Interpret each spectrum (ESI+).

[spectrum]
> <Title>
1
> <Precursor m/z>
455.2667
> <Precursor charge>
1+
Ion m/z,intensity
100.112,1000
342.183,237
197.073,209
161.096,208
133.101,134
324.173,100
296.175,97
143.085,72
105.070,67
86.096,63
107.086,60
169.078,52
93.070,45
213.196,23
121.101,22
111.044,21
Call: Small ions: 143.085 C11H11+, 133.101 C10H13+, 107.086 C8H11+, 105.070 C8H9+, 100.112 C6H14N+, 86.096 C5H12N+. Formula: undetermined. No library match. It comes off at 612 s.

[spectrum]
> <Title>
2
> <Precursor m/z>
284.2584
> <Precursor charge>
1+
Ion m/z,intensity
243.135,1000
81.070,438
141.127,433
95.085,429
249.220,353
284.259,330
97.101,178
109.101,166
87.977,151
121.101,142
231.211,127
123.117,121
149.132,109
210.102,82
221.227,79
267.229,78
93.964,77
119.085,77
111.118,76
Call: Composition C17H34NO2+; not identified further. It comes off at 616 s.
Peak assignments: 284.259 precursor; 249.220 C17H29O+; 231.211 C17H27+; 221.227 C16H29+; 149.132 C11H17+; 141.127 C9H17O+; 123.117 C9H15+; 121.101 C9H13+; 119.085 C9H11+; 111.118 C8H15+; 109.101 C8H13+; 97.101 C7H13+; 95.085 C7H11+; 81.070 C6H9+

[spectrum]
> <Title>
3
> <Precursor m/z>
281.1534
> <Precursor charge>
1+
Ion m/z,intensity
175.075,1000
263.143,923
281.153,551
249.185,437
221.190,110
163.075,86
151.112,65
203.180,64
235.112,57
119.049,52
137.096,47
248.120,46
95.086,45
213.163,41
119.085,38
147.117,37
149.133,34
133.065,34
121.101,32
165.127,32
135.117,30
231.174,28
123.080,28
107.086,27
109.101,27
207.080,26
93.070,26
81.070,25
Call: Likely formula C19H20O2 ([M+H]+, ion C19H21O2+). It comes off at 618 s.
Peak assignments: 281.153 precursor; 263.143 C19H19O+; 235.112 C17H15O+; 175.075 C11H11O2+; 163.075 C10H11O2+; 151.112 C10H15O+; 137.096 C9H13O+; 119.049 C8H7O+; 95.086 C7H11+

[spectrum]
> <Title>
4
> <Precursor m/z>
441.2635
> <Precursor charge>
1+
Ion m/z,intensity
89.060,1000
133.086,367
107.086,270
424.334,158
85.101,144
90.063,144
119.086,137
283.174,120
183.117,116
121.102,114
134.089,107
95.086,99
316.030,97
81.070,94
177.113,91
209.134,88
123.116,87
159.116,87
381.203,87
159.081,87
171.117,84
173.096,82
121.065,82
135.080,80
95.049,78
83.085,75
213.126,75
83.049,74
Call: Ion formula probably C27H37O5+. It comes off at 619 s.
Peak assignments: 183.117 C14H15+; 173.096 C12H13O+; 171.117 C13H15+; 159.116 C12H15+; 159.081 C11H11O+; 135.080 C9H11O+; 123.116 C9H15+; 121.102 C9H13+; 121.065 C8H9O+; 119.086 C9H11+; 107.086 C8H11+; 95.086 C7H11+; 95.049 C6H7O+; 85.101 C6H13+; 83.085 C6H11+; 83.049 C5H7O+; 81.070 C6H9+

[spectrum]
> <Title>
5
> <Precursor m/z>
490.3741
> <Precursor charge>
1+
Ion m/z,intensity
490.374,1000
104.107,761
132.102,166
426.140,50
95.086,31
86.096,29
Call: Likely LDGCC 16:0, CCCCCCCCCCCCCCCC(=O)OCC(O)COC(OCC[N+](C)(C)C)C(=O)[O-] or a close isomer (C26H51NO7, [M+H]+). It comes off at 620 s.
Structure candidates for C26H51NO7 [M+H]+, most likely first: LDGCC 16:0, CCCCCCCCCCCCCCCC(=O)OCC(O)COC(OCC[N+](C)(C)C)C(=O)[O-]: 82%; something else: 18%
Peak assignments: 490.374 precursor; 132.102 C6H14NO2+; 104.107 C5H14NO+; 95.086 C7H11+

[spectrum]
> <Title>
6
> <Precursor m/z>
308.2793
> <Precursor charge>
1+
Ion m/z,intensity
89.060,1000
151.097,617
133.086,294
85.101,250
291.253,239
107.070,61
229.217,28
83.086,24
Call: Tentatively 2-[2-(2-decoxyethoxy)ethoxy]ethanol, CCCCCCCCCCOCCOCCOCCO or a related isomer (C16H34O4, [M+NH4]+). Likely class: Organooxygen compounds. It comes off at 621 s.
Structure candidates for C16H34O4 [M+NH4]+, most likely first: 2-[2-(2-decoxyethoxy)ethoxy]ethanol, CCCCCCCCCCOCCOCCOCCO: 56%; 2-[2-[2-(8-methylnonoxy)ethoxy]ethoxy]ethanol, CC(C)CCCCCCCOCCOCCOCCO: 11%; something else: 33%
Peak assignments: 291.253 C16H35O4+; 151.097 C6H15O4+; 107.070 C4H11O3+; 85.101 C6H13+

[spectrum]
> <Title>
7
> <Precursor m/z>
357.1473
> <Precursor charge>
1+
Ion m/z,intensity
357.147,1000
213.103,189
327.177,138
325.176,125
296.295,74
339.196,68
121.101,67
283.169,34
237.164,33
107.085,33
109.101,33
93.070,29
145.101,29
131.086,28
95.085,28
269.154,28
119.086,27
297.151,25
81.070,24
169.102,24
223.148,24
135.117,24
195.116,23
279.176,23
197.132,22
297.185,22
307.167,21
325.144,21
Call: Small ions: 169.102 C13H13+, 145.101 C11H13+, 135.117 C10H15+, 131.086 C10H11+, 121.101 C9H13+, 119.086 C9H11+, 109.101 C8H13+, 107.085 C8H11+, 95.085 C7H11+, 93.070 C7H9+, 81.070 C6H9+. Formula: undetermined. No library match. It comes off at 622 s.

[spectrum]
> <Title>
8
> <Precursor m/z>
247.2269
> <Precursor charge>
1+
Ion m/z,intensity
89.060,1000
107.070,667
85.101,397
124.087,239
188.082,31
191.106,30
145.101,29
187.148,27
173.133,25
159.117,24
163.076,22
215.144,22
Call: Tentatively 2-(2-decoxyethoxy)ethanol, CCCCCCCCCCOCCOCCO or a related isomer (C14H30O3, [M+H]+). It comes off at 622 s.
Structure candidates for C14H30O3 [M+H]+, most likely first: 2-(2-decoxyethoxy)ethanol, CCCCCCCCCCOCCOCCO: 61%; 2-[2-(8-methylnonoxy)ethoxy]ethanol, CC(C)CCCCCCCOCCOCCO: 5%; something else: 34%
Peak assignments: 107.070 C4H11O3+; 85.101 C6H13+

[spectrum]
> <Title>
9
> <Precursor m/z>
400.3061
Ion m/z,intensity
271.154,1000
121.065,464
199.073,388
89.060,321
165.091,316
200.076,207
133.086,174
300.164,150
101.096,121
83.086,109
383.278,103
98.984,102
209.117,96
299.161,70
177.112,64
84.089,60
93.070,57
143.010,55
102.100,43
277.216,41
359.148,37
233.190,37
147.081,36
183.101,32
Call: Tentatively Triton X-45(n=4), CC(C)(C)CC(C)(C)c1ccc(OCCOCCOCCOCCO)cc1 or a related isomer (C22H38O5, [M+NH4]+). It comes off at 625 s.
Structure candidates for C22H38O5 [M+NH4]+, most likely first: Triton X-45(n=4), CC(C)(C)CC(C)(C)c1ccc(OCCOCCOCCOCCO)cc1: 35%; something else: 65%
Peak assignments: 383.278 C22H39O5+; 271.154 C14H23O5+; 209.117 C12H17O3+; 165.091 C10H13O2+; 121.065 C8H9O+; 101.096 C6H13O+; 93.070 C7H9+; 83.086 C6H11+

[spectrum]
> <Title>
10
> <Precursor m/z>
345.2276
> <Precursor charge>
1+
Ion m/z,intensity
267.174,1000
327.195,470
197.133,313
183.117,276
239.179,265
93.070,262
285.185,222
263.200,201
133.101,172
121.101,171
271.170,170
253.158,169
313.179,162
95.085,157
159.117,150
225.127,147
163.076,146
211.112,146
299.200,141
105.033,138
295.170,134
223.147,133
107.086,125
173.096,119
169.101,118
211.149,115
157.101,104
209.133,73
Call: Composition C18H33O6+; not identified further. This ion alone may not settle the call. It comes off at 627 s.

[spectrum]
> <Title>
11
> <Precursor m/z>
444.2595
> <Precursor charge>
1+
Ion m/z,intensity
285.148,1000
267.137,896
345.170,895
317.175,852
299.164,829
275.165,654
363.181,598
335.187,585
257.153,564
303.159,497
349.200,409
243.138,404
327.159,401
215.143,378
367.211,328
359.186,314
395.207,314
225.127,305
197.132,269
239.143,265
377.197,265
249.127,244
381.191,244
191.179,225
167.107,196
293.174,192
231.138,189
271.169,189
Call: Likely formula C22H34O8 ([M+NH4]+, ion C22H38NO8+). It comes off at 628 s.
Peak assignments: 395.207 C21H31O7+; 381.191 C20H29O7+; 377.197 C21H29O6+; 367.211 C20H31O6+; 363.181 C20H27O6+; 359.186 C21H27O5+; 349.200 C20H29O5+; 345.170 C20H25O5+; 335.187 C19H27O5+; 327.159 C20H23O4+; 317.175 C19H25O4+; 299.164 C19H23O3+; 293.174 C17H25O4+; 243.138 C16H19O2+; 239.143 C17H19O+; 231.138 C15H19O2+; 225.127 C16H17O+; 215.143 C15H19O+; 197.132 C15H17+; 191.179 C14H23+; 167.107 C10H15O2+

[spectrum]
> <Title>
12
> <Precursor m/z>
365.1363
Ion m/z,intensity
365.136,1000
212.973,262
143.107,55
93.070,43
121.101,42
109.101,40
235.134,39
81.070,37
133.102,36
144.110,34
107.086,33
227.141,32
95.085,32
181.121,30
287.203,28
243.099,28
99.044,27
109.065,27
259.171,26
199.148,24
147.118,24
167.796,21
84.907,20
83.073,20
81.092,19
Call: Likely formula C20H22O5 ([M+Na]+, ion C20H22NaO5+). This scan alone may not settle the call. It comes off at 628 s.
Peak assignments: 365.136 precursor; 243.099 C13H16NaO3+; 235.134 C14H19O3+; 199.148 C15H19+; 181.121 C11H17O2+; 147.118 C11H15+; 143.107 C8H15O2+; 133.102 C10H13+; 121.101 C9H13+; 109.101 C8H13+; 109.065 C7H9O+; 107.086 C8H11+; 99.044 C5H7O2+; 95.085 C7H11+; 93.070 C7H9+; 81.070 C6H9+

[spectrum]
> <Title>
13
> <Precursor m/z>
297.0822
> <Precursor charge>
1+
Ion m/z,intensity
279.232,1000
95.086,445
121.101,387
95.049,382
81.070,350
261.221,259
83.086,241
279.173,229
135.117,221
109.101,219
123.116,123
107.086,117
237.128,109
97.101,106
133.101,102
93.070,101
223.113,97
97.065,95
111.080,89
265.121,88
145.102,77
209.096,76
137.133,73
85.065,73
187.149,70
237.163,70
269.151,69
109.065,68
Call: Small ions: 97.065 C6H9O+, 95.086 C7H11+, 95.049 C6H7O+, 93.070 C7H9+, 85.065 C5H9O+, 83.086 C6H11+, 81.070 C6H9+. Formula: undetermined. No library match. It comes off at 631 s.

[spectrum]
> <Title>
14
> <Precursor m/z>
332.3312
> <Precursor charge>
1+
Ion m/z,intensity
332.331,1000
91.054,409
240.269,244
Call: [M]+ of C23H42N: Benzyl-dimethyl-tetradecylammonium, CCCCCCCCCCCCCC[N+](C)(C)Cc1ccccc1, or an isomer much like it. Likely class: Benzene and substituted derivatives. It comes off at 633 s.
Structure candidates for C23H42N [M]+, most likely first: Benzyl-dimethyl-tetradecylammonium, CCCCCCCCCCCCCC[N+](C)(C)Cc1ccccc1: 97%; something else: 3%
Peak assignments: 332.331 precursor; 240.269 C16H34N+; 91.054 C7H7+

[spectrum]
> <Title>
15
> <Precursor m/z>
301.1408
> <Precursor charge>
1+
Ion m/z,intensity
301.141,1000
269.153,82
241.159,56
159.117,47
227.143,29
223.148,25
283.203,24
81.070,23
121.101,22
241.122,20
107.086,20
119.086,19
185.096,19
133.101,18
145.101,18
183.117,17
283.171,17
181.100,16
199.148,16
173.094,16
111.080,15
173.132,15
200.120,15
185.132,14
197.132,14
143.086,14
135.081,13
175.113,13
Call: Likely formula C16H22O4 ([M+Na]+, ion C16H22NaO4+). It comes off at 634 s.
Peak assignments: 301.141 precursor; 241.122 C16H17O2+; 227.143 C16H19O+; 200.120 C14H16O+•; 199.148 C15H19+; 197.132 C15H17+; 185.132 C14H17+; 185.096 C13H13O+; 183.117 C14H15+; 173.132 C13H17+; 173.094 C10H14NaO+; 159.117 C12H15+; 145.101 C11H13+; 143.086 C11H11+; 135.081 C9H11O+; 133.101 C10H13+; 121.101 C9H13+; 119.086 C9H11+; 111.080 C7H11O+; 107.086 C8H11+; 81.070 C6H9+

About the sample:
Source given for the study: environmental samples
Mass spectrometer: Q Exactive
Preparation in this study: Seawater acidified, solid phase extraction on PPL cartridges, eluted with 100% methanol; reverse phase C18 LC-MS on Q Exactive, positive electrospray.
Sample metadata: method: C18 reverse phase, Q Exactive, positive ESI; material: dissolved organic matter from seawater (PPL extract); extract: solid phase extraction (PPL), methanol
Dataset: Lab ETNP 2017 and 2018
